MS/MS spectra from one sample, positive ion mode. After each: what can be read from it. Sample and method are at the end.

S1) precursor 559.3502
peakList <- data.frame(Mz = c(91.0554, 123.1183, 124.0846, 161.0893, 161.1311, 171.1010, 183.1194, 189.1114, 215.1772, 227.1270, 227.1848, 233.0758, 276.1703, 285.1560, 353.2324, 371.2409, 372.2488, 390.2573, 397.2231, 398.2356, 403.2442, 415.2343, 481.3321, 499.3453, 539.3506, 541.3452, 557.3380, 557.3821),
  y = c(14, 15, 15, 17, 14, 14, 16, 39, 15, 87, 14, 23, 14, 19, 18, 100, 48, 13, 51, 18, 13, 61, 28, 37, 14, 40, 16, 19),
  label = c(NA, NA, NA, NA, "C12H17+", "C9H15O3+", NA, "C9H17O4+", NA, "C12H19O4+", NA, NA, "C17H24O3+•", "C11H25O8+", "C20H33O5+", "C20H35O6+", NA, NA, "C21H33O7+", NA, NA, "C21H35O8+", NA, NA, NA, NA, NA, NA))
-> Ion formula probably C29H51O10+. It comes off at 6.3 min.

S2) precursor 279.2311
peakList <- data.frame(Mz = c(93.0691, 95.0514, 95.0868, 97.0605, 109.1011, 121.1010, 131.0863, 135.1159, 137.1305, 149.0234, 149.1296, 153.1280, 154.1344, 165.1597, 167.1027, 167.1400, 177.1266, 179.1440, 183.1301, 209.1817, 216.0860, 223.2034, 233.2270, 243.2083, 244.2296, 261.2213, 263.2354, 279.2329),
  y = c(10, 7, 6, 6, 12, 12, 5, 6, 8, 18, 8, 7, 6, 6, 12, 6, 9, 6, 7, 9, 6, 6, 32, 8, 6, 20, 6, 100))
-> The ion is C18H31O2+. It comes off at 6.4 min.

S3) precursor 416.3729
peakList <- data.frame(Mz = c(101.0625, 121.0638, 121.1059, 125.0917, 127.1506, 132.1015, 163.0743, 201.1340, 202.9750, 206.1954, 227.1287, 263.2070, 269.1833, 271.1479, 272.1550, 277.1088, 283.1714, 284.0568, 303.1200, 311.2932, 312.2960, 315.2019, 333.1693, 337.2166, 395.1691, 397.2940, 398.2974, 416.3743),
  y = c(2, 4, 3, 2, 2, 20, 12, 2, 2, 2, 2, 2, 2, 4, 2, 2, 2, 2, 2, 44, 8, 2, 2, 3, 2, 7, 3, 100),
  label = c(NA, "C8H9O+", NA, NA, NA, "C6H14NO2+", NA, NA, NA, NA, NA, NA, NA, NA, NA, NA, NA, NA, NA, "C20H39O2+", NA, NA, NA, NA, NA, NA, NA, "precursor"))
-> Likely formula C24H49NO4 ([M+H]+, ion C24H50NO4+). Likely class: Fatty Acyls. It comes off at 6.4 min.
Possible structures for C24H49NO4 [M+H]+ (probability): CCCCCCCCCCCCCCCCCC(=O)OCCN(CCO)CCO (0.18) | 2-[2-(2-aminoethoxy)ethoxy]ethyl octadecanoate, CCCCCCCCCCCCCCCCCC(=O)OCCOCCOCCN (0.04) | not listed (0.78)

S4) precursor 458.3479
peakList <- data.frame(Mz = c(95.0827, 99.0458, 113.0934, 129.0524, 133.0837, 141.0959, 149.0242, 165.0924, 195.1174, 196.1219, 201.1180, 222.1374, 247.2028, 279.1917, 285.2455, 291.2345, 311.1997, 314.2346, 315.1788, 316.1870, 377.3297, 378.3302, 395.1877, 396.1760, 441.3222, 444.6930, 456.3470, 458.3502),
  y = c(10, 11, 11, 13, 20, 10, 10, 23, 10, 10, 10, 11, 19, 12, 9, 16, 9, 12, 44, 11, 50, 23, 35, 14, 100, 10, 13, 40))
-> The ion is C25H48NO6+. This scan alone may not settle the call. It comes off at 6.5 min.

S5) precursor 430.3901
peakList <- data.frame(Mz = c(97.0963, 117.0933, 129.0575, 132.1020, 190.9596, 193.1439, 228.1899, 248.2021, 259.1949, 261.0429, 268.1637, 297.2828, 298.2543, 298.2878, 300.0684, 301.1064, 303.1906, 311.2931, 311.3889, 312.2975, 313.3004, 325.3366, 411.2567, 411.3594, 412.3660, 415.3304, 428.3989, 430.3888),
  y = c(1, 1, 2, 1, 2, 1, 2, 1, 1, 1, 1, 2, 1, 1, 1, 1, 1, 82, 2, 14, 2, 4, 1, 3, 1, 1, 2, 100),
  label = c(NA, NA, NA, NA, NA, NA, NA, NA, NA, NA, NA, NA, NA, NA, NA, NA, NA, "C20H39O2+", NA, NA, NA, NA, NA, NA, NA, NA, NA, "precursor"))
-> Ion formula probably C25H52NO4+. This scan alone may not settle the call. It comes off at 6.5 min.

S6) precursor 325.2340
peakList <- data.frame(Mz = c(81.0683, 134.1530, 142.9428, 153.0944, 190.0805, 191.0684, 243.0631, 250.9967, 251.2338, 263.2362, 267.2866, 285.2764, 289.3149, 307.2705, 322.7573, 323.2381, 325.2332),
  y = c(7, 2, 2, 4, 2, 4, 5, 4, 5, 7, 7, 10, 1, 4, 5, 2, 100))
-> Ion formula probably C17H34NaO4+. This scan alone may not settle the call. It comes off at 6.5 min.

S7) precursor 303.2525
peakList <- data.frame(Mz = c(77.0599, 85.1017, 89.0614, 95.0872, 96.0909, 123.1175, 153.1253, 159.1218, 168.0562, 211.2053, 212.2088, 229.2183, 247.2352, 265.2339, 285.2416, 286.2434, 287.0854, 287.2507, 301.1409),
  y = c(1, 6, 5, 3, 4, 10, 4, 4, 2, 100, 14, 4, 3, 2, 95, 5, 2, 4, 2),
  label = c(NA, "C6H13+", NA, NA, NA, "C9H15+", NA, NA, NA, "C14H27O+ (loss of C3H8O3)", NA, NA, NA, NA, "C17H33O3+ (loss of H2O)", NA, NA, NA, NA))
-> Tentatively the lipid MG 14:0 (C17H34O4, [M+H]+). This scan alone may not settle the call. It comes off at 6.5 min.

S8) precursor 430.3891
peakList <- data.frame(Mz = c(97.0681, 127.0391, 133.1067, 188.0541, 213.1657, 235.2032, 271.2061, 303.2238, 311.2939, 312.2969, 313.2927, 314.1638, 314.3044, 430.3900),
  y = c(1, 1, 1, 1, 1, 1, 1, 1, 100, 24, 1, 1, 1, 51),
  label = c(NA, NA, NA, NA, NA, NA, NA, NA, "C20H39O2+", NA, NA, NA, NA, "precursor"))
-> [M]+ of C25H52NO4; a weak lead is bis(2-hydroxyethyl)-methyl-(2-octadecanoyloxyethyl)azanium, CCCCCCCCCCCCCCCCCC(=O)OCC[N+](C)(CCO)CCO or something close to it. It comes off at 6.5 min.
Possible structures (probability): bis(2-hydroxyethyl)-methyl-(2-octadecanoyloxyethyl)azanium, CCCCCCCCCCCCCCCCCC(=O)OCC[N+](C)(CCO)CCO as [M]+ (0.62) | 2-(2-prop-2-enoxyethoxy)ethyl octadecanoate, C=CCOCCOCCOC(=O)CCCCCCCCCCCCCCCCC as [M+NH4]+ (0.04) | 2-[2-[2-(methylamino)ethoxy]ethoxy]ethyl octadecanoate, CCCCCCCCCCCCCCCCCC(=O)OCCOCCOCCNC as [M+H]+ (0.03) | not listed (0.31)

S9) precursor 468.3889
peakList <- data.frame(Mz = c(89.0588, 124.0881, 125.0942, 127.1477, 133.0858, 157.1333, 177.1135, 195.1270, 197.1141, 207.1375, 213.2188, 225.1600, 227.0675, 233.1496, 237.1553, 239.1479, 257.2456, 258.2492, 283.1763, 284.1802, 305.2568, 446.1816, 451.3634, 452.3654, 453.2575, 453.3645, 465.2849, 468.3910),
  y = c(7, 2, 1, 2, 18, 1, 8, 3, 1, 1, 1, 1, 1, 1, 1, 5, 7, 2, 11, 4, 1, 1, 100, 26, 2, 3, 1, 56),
  label = c(NA, NA, NA, NA, NA, NA, NA, NA, NA, NA, NA, NA, NA, NA, NA, "C10H23O6+", "C16H33O2+", NA, "C12H27O7+", NA, NA, NA, "C24H51O7+ (loss of NH3)", NA, NA, NA, NA, "precursor"))
-> [M+NH4]+ of C24H50O7; a weak lead is Hexaethylene glycol monododecyl ether, CCCCCCCCCCCCOCCOCCOCCOCCOCCOCCO or something close to it. Likely class: Organooxygen compounds. It comes off at 6.6 min.
Possible structures for C24H50O7 [M+NH4]+ (probability): Hexaethylene glycol monododecyl ether, CCCCCCCCCCCCOCCOCCOCCOCCOCCOCCO (0.69) | not listed (0.31)

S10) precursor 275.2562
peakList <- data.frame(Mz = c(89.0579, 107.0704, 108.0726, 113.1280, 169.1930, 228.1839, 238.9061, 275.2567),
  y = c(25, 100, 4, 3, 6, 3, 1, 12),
  label = c(NA, "C4H11O3+", NA, NA, NA, NA, NA, "precursor"))
-> [M+H]+ of C16H34O3; a weak lead is 2-(2-dodecoxyethoxy)ethanol, CCCCCCCCCCCCOCCOCCO or something close to it. Likely class: Organooxygen compounds. This scan alone may not settle the call. It comes off at 6.7 min.
Possible structures for C16H34O3 [M+H]+ (probability): 2-(2-dodecoxyethoxy)ethanol, CCCCCCCCCCCCOCCOCCO (0.63) | not listed (0.37)

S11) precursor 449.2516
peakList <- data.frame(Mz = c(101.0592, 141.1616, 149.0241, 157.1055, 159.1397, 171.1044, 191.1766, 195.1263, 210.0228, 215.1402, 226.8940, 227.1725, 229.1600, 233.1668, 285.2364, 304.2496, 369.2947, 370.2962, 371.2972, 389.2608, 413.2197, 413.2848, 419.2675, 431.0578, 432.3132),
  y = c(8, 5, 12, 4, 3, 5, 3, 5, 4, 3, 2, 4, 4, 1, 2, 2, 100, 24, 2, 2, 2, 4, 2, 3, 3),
  label = c("C5H9O2+", NA, NA, NA, NA, NA, NA, NA, NA, NA, NA, NA, NA, NA, NA, NA, "C20H42NaO4+ (loss of SO3)", NA, NA, NA, NA, NA, NA, NA, NA))
-> Likely 2-[2-(2-tetradecoxyethoxy)ethoxy]ethyl hydrogen sulfate, CCCCCCCCCCCCCCOCCOCCOCCOS(=O)(=O)O or a close isomer (C20H42O7S, [M+Na]+). Likely class: Organic sulfuric acids and derivatives. This scan alone may not settle the call. It comes off at 6.7 min.
Possible structures for C20H42O7S [M+Na]+ (probability): 2-[2-(2-tetradecoxyethoxy)ethoxy]ethyl hydrogen sulfate, CCCCCCCCCCCCCCOCCOCCOCCOS(=O)(=O)O (0.73) | not listed (0.27)

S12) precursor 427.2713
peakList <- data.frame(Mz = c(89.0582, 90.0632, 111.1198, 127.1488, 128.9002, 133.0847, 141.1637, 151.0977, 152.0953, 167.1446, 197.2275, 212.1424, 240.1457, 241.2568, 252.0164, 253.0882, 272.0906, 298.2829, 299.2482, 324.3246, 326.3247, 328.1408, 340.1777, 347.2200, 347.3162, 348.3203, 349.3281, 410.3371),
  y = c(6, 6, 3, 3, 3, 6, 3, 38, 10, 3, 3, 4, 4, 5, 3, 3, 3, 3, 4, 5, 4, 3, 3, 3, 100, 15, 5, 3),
  label = c(NA, NA, NA, NA, NA, "C6H13O3+", NA, NA, NA, NA, NA, NA, NA, NA, NA, NA, NA, NA, NA, NA, NA, NA, NA, NA, "C20H43O4+ (loss of SO3)", NA, NA, NA))
-> [M+H]+ of C20H42O7S; a weak lead is 2-[2-(2-tetradecoxyethoxy)ethoxy]ethyl hydrogen sulfate, CCCCCCCCCCCCCCOCCOCCOCCOS(=O)(=O)O or something close to it. This scan alone may not settle the call. It comes off at 6.7 min.
Possible structures for C20H42O7S [M+H]+ (probability): 2-[2-(2-tetradecoxyethoxy)ethoxy]ethyl hydrogen sulfate, CCCCCCCCCCCCCCOCCOCCOCCOS(=O)(=O)O (0.64) | not listed (0.36)

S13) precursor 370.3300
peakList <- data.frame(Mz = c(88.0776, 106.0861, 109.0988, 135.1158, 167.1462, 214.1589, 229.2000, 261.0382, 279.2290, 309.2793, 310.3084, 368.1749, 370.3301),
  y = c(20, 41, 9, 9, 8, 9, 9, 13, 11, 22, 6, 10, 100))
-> The ion is C22H44NO3+. It comes off at 6.8 min.

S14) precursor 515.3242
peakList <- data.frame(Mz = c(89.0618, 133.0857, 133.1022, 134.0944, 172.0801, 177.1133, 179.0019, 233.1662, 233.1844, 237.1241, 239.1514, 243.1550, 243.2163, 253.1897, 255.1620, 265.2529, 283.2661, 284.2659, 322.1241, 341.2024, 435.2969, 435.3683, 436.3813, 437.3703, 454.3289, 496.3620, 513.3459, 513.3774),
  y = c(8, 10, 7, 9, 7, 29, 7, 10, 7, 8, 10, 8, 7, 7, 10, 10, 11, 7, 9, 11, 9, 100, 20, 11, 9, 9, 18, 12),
  label = c(NA, "C6H13O3+", "C10H13+", NA, NA, "C8H17O4+", "C5H7O5S+", NA, NA, NA, NA, NA, NA, NA, NA, "C18H33O+", NA, NA, NA, NA, "C22H43O8+ (loss of C2H8OS)", "C24H51O6+ (loss of SO3)", NA, NA, NA, NA, NA, NA))
-> [M+H]+ of C24H50O9S; a weak lead is CCCCCCCCCCCCCCOCCOCCOCCOCCOCCOS(=O)(=O)O or something close to it. Likely class: Organic sulfuric acids and derivatives. This scan alone may not settle the call. It comes off at 6.8 min.
Possible structures for C24H50O9S [M+H]+ (probability): CCCCCCCCCCCCCCOCCOCCOCCOCCOCCOS(=O)(=O)O (0.57) | not listed (0.43)

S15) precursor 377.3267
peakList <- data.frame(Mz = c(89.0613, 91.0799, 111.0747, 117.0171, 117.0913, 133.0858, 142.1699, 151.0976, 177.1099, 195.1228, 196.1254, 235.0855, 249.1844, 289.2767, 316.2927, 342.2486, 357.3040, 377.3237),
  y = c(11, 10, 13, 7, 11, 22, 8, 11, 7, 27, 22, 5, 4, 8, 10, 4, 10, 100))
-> [M+H]+ of C21H44O5; a weak lead is 2-[2-[2-(2-tridecoxyethoxy)ethoxy]ethoxy]ethanol, CCCCCCCCCCCCCOCCOCCOCCOCCO or something close to it. It comes off at 7.0 min.

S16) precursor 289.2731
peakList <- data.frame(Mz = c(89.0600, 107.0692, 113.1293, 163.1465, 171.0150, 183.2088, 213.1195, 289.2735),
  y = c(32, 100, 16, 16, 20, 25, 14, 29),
  label = c(NA, "C4H11O3+", NA, NA, NA, NA, NA, "precursor"))
-> Likely formula C17H36O3 ([M+H]+, ion C17H37O3+). This scan alone may not settle the call. It comes off at 7.0 min.
Possible structures for C17H36O3 [M+H]+ (probability): 2-(2-tridecoxyethoxy)ethanol, CCCCCCCCCCCCCOCCOCCO (0.15) | not listed (0.85)

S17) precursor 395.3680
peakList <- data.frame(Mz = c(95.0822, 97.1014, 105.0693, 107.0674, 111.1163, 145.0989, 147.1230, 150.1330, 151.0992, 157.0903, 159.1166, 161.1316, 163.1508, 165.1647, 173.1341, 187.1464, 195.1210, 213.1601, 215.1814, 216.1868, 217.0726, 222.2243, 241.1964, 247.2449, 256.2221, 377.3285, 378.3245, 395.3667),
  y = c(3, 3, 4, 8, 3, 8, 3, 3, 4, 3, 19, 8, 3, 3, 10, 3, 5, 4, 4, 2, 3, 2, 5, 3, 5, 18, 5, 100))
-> Ion formula probably C29H47+. This scan alone may not settle the call. It comes off at 7.0 min.

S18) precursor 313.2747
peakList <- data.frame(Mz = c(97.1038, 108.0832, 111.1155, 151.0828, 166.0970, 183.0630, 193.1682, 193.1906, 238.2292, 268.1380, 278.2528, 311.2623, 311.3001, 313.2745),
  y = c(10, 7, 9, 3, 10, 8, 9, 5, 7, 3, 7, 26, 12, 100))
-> Ion formula probably C19H37O3+. This scan alone may not settle the call. It comes off at 7.0 min.

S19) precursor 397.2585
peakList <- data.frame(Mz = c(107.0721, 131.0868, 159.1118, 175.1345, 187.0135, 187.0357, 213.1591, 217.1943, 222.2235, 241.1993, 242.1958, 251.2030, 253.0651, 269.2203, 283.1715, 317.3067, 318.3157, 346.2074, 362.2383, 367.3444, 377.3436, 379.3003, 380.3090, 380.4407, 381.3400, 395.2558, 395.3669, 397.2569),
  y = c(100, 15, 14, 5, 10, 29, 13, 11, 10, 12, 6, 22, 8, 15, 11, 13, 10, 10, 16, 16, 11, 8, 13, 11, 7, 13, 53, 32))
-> Ion formula probably C19H41O6S+. This scan alone may not settle the call. Some main peaks are unassigned, so the spectrum may be mixed. It comes off at 7.0 min.

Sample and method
Species: Homo sapiens
Instrument: maXis
Preparation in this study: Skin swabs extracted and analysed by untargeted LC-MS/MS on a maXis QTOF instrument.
Material: skin swab
Clinical group: psoriasis
Data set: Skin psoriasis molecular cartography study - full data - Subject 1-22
